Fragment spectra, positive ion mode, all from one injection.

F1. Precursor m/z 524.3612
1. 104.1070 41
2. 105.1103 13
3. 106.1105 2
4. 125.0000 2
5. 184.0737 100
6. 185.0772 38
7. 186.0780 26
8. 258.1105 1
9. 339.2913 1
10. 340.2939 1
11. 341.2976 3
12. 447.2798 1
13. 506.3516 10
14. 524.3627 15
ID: Composition C26H53NO7P+; not identified further. What was isolated is the M+2 isotope of that ion. Confidence 0.97. Eluted at 467 s.

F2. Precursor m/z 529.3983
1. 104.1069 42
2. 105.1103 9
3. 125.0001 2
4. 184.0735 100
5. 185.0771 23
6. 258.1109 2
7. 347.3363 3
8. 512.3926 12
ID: Formula candidates: C25H58N2O7P+ (75% of fragment height). Fragments with one fitting formula: 104.1069 C5H14NO+. Eluted at 470 s.

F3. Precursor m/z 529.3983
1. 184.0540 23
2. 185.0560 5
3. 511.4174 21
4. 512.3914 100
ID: Best ion formula, uncertain: C32H53N2O4+. A better scan would help confirm this. Much of the strong signal is not assigned to this ion. Eluted at 470 s.

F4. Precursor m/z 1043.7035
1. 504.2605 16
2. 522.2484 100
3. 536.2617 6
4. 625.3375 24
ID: Composition C52H105N2O14P2+; not identified further. A better scan would help confirm this. Much of the strong signal is not assigned to this ion. Eluted at 470 s.

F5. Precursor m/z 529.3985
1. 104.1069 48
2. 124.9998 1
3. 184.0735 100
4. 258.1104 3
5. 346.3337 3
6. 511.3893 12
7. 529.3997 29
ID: Formula candidates: C32H53N2O4+ (89% of fragment height). The first would be C32H52N2O4 as [M+H]+. If C32H53N2O4+: main product ions: 511.3893 C32H51N2O3+, 104.1069 C5H14NO+. Losses from the precursor: H2O to 511.3893. Eluted at 475 s.

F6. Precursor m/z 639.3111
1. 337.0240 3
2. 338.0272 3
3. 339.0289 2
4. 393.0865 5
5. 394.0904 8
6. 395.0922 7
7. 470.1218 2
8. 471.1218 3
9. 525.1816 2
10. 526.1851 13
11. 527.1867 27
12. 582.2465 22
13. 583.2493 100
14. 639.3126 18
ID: Formula candidates: C31H47N2O12+ (63% of fragment height). Losses from the precursor: C4H8 to 583.2493. Eluted at 476 s.

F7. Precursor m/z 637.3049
1. 147.1173 1
2. 239.0474 1
3. 295.1101 1
4. 337.0244 6 C11H15O8P2+
5. 393.0870 16 C15H23O8P2+
6. 469.1178 4
7. 525.1812 35 C25H35O8P2+
8. 581.2438 100 C29H43O8P2+ (loss of C4H8)
9. 637.3073 14 precursor
ID: Best ion formula, uncertain: C33H51O8P2+. Another ion of the same compound would help confirm this. Confidence 0.70. Eluted at 483 s.

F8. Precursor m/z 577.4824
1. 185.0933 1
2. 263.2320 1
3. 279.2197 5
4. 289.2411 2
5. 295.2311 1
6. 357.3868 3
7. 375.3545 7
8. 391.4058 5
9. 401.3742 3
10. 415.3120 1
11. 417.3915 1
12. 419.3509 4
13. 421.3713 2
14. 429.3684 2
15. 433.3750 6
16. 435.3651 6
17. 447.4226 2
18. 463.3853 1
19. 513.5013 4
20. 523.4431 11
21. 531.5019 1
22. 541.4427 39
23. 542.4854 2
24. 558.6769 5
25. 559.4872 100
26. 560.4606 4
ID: Composition C36H65O5+; not identified further. A better scan would help confirm this. Much of the strong signal is not assigned to this ion. Eluted at 491 s.

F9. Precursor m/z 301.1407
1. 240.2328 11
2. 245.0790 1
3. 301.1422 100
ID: Composition C16H22NaO4+; not identified further. Another ion of the same compound would help confirm this. Eluted at 499 s.

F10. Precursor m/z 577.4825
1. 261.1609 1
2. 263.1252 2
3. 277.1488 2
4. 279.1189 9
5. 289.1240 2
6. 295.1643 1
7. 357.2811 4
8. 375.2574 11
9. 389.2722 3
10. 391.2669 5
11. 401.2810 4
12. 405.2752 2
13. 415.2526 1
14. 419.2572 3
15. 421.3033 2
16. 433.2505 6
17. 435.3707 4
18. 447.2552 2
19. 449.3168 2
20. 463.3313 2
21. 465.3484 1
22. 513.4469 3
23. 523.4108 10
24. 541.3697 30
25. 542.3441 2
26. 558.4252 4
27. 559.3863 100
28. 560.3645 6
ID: Composition C36H65O5+; not identified further. A better scan would help confirm this. Much of the strong signal is not assigned to this ion. Eluted at 505 s.

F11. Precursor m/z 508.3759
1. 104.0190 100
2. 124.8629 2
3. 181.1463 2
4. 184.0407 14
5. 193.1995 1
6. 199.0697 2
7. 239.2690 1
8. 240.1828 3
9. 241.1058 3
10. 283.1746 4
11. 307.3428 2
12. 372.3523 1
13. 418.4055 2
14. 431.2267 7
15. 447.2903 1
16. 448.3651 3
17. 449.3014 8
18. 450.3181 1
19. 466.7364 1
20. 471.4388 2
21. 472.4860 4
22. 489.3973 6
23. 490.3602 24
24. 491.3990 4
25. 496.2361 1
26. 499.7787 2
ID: Best ion formula, uncertain: C26H55NO6P+. Much of the strong signal is not assigned to this ion. Eluted at 508 s.

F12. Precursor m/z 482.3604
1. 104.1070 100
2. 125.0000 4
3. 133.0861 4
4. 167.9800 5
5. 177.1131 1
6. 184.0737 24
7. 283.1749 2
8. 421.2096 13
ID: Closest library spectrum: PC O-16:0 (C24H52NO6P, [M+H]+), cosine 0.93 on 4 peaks; too weak to name it. Formula candidates: C24H53NO6P+ (70% of fragment height). Fragments with one fitting formula: 104.1070 C5H14NO+. Eluted at 508 s.

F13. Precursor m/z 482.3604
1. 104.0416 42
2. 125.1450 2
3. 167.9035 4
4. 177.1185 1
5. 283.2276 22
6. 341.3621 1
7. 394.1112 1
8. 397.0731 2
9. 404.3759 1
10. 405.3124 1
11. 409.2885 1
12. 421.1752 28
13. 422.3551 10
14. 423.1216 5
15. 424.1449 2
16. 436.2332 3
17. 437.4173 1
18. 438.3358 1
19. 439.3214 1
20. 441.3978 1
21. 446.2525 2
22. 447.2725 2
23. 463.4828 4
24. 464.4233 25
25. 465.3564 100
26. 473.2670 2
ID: Composition C24H53NO6P+; not identified further. A better scan would help confirm this. Eluted at 509 s.

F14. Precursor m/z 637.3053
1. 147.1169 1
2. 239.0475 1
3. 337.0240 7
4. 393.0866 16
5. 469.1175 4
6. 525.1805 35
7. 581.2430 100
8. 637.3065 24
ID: Formula candidates: C27H50NaO15+ (100% of fragment height). Losses from the precursor: C4H8 to 581.2430. Eluted at 512 s.

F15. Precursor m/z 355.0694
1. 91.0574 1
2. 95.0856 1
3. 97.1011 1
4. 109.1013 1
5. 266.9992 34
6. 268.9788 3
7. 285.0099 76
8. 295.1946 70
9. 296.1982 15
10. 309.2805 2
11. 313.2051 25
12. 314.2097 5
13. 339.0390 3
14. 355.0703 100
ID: Likely siloxane background ion. Confidence 0.95. Eluted at 526 s.

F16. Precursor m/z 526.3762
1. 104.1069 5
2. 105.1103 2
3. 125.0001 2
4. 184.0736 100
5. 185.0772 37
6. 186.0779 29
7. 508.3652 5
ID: Composition C26H55NO7P+; not identified further. What was isolated is the M+2 isotope of that ion. Confidence 0.96. Eluted at 528 s.

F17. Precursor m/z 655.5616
1. 104.9924 8
2. 214.8799 2
3. 218.1605 2
4. 224.0863 2
5. 226.7449 2
6. 227.8175 2
7. 228.2077 2
8. 247.2102 2
9. 290.9403 2
10. 301.1419 11
11. 301.2114 100 C15H29N2O4+
12. 306.8544 3
13. 322.8185 13
14. 328.8337 28
15. 340.8305 4
16. 373.1692 7
17. 375.1834 13
18. 377.1991 6
19. 521.9882 3
20. 549.4240 2
21. 573.4149 8
22. 599.2493 3
23. 629.9932 2
ID: Best ion formula, uncertain: C38H75N2O6+. A better scan would help confirm this. Confidence 0.78. Eluted at 537 s.

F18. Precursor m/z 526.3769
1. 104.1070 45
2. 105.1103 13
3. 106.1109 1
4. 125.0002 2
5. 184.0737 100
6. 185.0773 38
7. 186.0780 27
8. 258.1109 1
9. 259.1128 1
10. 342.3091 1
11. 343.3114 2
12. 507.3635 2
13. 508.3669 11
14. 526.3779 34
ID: Composition C26H55NO7P+; not identified further. What was isolated is the M+2 isotope of that ion. Confidence 0.98. Eluted at 547 s.

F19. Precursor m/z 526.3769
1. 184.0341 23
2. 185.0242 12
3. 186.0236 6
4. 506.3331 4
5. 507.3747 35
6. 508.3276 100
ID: Best ion formula, uncertain: C26H55NO7P+. What was isolated is the M+2 isotope of that ion. Eluted at 548 s.

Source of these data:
Source: Homo sapiens
Instrument: LTQ Velos ETD
Study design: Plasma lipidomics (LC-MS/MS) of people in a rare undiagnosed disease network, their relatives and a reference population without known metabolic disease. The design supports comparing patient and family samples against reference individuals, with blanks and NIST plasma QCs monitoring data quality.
Method: LC-MS/MS lipidomics positive mode
Material: blood plasma
Clinical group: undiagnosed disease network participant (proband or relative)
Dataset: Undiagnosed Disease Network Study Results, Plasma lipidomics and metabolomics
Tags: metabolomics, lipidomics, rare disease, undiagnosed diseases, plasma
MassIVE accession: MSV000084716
